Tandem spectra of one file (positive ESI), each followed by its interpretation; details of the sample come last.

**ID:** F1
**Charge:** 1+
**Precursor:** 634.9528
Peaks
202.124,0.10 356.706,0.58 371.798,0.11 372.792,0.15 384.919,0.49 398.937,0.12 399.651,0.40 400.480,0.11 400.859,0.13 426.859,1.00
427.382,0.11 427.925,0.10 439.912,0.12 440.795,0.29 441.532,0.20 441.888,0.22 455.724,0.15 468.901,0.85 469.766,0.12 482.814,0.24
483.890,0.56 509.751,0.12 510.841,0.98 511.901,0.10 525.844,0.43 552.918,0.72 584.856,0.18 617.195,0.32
Likely inorganic or metal-containing ion. (p = 0.65). Eluted at 1098 s.

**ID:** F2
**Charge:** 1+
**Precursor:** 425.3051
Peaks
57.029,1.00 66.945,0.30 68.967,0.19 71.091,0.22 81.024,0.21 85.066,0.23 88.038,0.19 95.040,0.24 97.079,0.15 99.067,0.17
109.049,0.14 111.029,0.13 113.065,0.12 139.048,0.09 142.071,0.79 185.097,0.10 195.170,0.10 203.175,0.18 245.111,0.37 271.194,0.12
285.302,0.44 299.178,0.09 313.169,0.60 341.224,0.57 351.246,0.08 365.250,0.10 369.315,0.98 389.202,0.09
Ion formula C28H41O3+; adduct and structure open. This scan alone may not settle the call. Some main peaks are unassigned, so the spectrum may be mixed. Eluted at 1098 s.

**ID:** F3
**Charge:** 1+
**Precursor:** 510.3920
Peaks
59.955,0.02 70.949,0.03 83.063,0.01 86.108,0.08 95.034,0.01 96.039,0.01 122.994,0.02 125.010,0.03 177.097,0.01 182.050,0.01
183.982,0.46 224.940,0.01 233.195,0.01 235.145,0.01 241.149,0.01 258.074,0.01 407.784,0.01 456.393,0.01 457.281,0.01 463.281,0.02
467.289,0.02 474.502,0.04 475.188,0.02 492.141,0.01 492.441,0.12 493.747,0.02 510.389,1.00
Tentative composition C26H57NO6P+. This scan alone may not settle the call. Eluted at 1098 s.

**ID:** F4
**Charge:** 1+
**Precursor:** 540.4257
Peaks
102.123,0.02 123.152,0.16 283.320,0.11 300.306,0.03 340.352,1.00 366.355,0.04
Ion formula C31H58NO6+; adduct and structure open. This scan alone may not settle the call. Eluted at 1099 s.

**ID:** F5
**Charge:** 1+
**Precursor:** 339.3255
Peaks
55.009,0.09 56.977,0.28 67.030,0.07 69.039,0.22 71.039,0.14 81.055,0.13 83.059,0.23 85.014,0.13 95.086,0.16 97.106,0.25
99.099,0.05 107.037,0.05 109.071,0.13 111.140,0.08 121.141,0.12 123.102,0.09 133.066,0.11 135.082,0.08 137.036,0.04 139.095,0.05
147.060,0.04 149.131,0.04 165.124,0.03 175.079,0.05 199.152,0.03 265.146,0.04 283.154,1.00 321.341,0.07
Ion formula C22H43O2+; adduct and structure open. This scan alone may not settle the call. Some main peaks are unassigned, so the spectrum may be mixed. Eluted at 1099 s.

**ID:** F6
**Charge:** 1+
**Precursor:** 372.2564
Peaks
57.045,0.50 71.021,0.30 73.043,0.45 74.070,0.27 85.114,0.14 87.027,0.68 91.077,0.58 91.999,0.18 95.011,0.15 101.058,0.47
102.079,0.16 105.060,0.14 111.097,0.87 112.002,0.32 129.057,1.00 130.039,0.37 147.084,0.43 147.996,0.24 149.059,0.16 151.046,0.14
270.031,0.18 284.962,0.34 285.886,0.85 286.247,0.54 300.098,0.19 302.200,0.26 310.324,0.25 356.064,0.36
No confident formula. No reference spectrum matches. Eluted at 1099 s.

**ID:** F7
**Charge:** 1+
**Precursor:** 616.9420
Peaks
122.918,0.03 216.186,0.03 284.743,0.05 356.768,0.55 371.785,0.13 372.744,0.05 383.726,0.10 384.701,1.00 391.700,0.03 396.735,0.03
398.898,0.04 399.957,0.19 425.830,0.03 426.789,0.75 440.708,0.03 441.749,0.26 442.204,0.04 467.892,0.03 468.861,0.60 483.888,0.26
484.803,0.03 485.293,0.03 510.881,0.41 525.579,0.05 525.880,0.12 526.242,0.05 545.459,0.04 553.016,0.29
Likely inorganic or metal-containing ion. (p = 0.65). Eluted at 1100 s.

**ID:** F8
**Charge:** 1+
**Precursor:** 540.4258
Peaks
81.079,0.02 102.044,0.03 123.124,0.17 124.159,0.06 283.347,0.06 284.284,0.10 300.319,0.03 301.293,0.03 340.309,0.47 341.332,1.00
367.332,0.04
Ion formula C31H58NO6+; adduct and structure open. This scan alone may not settle the call. Eluted at 1100 s.

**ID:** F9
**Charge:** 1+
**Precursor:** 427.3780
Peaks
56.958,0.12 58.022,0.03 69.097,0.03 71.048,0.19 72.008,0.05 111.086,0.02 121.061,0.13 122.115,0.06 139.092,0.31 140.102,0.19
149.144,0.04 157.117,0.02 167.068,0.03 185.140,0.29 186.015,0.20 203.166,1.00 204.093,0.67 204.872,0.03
Ion formula C26H51O4+; adduct and structure open. This scan alone may not settle the call. Eluted at 1100 s.

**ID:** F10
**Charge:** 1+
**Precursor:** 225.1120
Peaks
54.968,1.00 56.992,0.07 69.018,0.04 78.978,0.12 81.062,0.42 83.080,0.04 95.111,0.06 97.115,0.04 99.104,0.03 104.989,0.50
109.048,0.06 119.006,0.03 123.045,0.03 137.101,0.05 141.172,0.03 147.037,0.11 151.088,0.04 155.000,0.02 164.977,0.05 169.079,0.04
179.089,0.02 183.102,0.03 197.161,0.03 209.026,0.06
Tentative composition C12H17O4+. This scan alone may not settle the call. Eluted at 1100 s.

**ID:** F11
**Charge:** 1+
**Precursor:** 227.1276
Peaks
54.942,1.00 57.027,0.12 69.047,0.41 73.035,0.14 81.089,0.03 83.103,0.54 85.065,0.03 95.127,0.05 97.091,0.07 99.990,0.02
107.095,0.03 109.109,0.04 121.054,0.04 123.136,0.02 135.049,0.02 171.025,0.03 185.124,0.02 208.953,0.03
Ion formula C12H19O4+; adduct and structure open. This scan alone may not settle the call. Some main peaks are unassigned, so the spectrum may be mixed. Eluted at 1100 s.

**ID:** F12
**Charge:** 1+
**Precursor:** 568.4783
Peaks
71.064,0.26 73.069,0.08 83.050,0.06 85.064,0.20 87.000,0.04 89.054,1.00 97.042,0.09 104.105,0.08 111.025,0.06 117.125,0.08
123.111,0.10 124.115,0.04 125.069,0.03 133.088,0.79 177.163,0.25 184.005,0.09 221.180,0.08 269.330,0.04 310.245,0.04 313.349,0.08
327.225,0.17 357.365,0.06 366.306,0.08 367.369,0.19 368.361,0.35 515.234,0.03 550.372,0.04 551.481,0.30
Ion formula C30H66NO8+; adduct and structure open. This scan alone may not settle the call. Eluted at 1100 s.

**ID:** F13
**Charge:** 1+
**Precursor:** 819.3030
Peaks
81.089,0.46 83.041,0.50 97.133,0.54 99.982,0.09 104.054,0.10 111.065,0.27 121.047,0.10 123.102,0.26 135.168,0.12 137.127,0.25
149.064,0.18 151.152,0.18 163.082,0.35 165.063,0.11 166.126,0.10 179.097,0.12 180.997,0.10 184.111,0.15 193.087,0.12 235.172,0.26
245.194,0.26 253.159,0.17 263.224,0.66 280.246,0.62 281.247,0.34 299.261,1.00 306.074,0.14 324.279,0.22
Tentative composition C35H51N2O20+. This ion alone may not settle the call. Some main peaks are unassigned, so the spectrum may be mixed. Eluted at 1100 s.

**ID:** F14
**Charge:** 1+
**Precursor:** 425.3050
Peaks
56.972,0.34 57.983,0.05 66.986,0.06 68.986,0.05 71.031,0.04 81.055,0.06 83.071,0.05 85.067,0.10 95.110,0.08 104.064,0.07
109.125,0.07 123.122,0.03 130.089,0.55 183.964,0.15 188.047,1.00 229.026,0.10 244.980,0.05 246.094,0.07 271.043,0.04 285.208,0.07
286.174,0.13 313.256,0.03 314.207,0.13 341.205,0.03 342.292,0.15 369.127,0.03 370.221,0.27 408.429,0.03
Ion formula C28H41O3+; adduct and structure open. This scan alone may not settle the call. Some main peaks are unassigned, so the spectrum may be mixed. Eluted at 1100 s.

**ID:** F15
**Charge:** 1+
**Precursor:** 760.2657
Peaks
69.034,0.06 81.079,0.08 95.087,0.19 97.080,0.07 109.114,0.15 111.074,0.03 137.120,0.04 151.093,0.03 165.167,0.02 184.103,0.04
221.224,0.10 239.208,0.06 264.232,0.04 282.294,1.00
Tentative composition C33H46NO19+. Eluted at 1100 s.

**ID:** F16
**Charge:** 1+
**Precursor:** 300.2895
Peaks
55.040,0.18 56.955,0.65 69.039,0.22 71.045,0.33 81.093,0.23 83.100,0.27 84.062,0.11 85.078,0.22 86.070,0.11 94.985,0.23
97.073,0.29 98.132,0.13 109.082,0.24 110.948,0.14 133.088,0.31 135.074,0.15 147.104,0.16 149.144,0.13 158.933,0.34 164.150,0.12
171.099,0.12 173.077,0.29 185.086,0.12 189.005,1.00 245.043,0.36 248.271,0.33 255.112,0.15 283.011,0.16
Tentative composition C18H38NO2+. Some main peaks are unassigned, so the spectrum may be mixed. Eluted at 1101 s.

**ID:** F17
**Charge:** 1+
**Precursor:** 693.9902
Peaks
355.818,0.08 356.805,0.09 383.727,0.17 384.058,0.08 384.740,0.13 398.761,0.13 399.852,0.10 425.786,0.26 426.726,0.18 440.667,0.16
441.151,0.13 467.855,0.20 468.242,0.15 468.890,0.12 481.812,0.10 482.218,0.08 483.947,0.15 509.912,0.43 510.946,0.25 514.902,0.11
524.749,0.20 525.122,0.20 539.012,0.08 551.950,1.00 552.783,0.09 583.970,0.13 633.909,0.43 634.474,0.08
Likely inorganic or metal-containing ion. (p = 0.65). Eluted at 1101 s.

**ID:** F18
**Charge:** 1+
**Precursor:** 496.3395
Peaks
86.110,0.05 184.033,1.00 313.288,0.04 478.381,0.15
Ion formula C24H51NO7P+; adduct and structure open. This scan alone may not settle the call. Some main peaks are unassigned, so the spectrum may be mixed. Eluted at 1101 s.

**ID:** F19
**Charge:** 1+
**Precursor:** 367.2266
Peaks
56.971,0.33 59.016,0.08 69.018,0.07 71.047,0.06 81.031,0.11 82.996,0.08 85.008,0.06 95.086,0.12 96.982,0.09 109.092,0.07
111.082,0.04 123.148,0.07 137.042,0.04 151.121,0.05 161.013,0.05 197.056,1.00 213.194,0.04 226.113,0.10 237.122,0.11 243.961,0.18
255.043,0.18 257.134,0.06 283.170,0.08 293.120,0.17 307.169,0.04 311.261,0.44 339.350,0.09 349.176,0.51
Tentative composition C24H31O3+. Some main peaks are unassigned, so the spectrum may be mixed. Eluted at 1102 s.

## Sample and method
Source: Homo sapiens
Mass spectrometer: Orbitrap Eclipse
Sample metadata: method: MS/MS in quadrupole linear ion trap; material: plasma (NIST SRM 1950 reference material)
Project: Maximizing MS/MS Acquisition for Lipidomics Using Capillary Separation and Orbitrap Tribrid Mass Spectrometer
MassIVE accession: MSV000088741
